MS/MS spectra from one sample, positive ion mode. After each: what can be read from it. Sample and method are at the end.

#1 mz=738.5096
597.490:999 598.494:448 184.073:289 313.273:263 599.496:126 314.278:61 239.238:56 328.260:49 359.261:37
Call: Composition C41H73NO8P+; not identified further. RT = 629 s

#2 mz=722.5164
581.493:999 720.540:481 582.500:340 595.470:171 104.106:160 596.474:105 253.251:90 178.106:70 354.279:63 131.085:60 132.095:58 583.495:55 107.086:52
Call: Losses from the precursor: C2H8NO4P to 581.493. A weak lead: PE O-36:6, C41H72NO7P, [M+H]+. Estimated probability 0.58. RT = 633 s

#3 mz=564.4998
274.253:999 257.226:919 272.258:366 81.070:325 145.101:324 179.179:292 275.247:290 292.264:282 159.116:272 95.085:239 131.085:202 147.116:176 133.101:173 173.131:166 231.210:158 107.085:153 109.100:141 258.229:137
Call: Ion C35H66NO4+, likely [M+H]+ of C35H65NO4; structure open. Estimated probability 0.84. RT = 635 s

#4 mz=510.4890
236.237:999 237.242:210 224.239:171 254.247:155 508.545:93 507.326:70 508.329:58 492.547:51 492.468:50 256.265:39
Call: A weak lead: Cer 32:1;O2, C32H63NO3, [M+H]+. A better scan would help confirm this. Estimated probability 0.70. RT = 650 s

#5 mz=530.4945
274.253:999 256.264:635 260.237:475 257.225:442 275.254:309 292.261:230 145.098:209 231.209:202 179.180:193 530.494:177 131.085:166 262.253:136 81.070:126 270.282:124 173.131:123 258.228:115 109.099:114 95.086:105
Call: A weak lead: Cer 35:3;O2, C35H65NO3, [M+H-H2O]+. Estimated probability 0.56. RT = 653 s

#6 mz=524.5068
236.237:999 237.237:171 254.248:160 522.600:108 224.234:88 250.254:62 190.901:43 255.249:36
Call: A weak lead: Cer 33:1;O2, C33H65NO3, [M+H]+. Estimated probability 0.68. RT = 661 s

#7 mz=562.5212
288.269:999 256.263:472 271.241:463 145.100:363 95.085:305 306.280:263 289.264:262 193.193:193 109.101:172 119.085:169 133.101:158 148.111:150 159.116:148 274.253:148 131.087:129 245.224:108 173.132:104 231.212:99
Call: Ion C36H68NO3+, likely [M+H]+ of C36H67NO3; structure open. Estimated probability 0.93. RT = 668 s

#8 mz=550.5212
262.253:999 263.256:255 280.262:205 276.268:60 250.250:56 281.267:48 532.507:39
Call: A weak lead: Cer 35:2;O2, C35H67NO3, [M+H]+. Estimated probability 0.63. RT = 676 s

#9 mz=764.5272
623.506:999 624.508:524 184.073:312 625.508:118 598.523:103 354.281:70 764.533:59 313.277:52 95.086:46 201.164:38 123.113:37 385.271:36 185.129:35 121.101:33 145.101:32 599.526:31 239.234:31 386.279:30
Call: Losses from the precursor: C2H8NO4P to 623.506. Composition C43H75NO8P+; not identified further. RT = 688 s

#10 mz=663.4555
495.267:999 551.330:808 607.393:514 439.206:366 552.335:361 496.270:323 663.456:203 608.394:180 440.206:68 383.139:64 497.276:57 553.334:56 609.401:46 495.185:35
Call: Composition C42H64O4P+; not identified further. RT = 708 s

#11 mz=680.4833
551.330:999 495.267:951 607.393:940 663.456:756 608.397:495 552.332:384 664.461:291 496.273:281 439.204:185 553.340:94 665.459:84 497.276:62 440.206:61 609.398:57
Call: Tentative composition C42H67NO4P+. A better scan would help confirm this. RT = 710 s

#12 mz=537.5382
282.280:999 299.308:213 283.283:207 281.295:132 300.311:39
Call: Tentative composition C34H69N2O2+. A better scan would help confirm this. RT = 720 s

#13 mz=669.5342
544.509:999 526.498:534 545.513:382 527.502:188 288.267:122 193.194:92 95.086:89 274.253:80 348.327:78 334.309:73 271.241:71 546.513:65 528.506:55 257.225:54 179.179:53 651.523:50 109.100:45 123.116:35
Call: Low-mass fragments fit 95.086 C7H11+. Tentative formulas, best first: C38H74N2O5P+, score 0.49. RT = 789 s

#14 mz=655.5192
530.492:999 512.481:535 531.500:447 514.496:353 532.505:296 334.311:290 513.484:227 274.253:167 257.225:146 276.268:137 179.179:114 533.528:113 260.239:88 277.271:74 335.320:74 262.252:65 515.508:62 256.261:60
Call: Losses from the precursor: C2H8NO4P to 514.496. RT = 794 s

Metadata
Source given for the study: food metagenome
MS platform: maXis
Setting: solid material, frozen
Method: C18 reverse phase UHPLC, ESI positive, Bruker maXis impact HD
Material: Scallops_cooked_NS_as_to_cooking_method
Extract: ethanol-water (19:1)
Study: GFOP - Food - Beverage - Data set 1
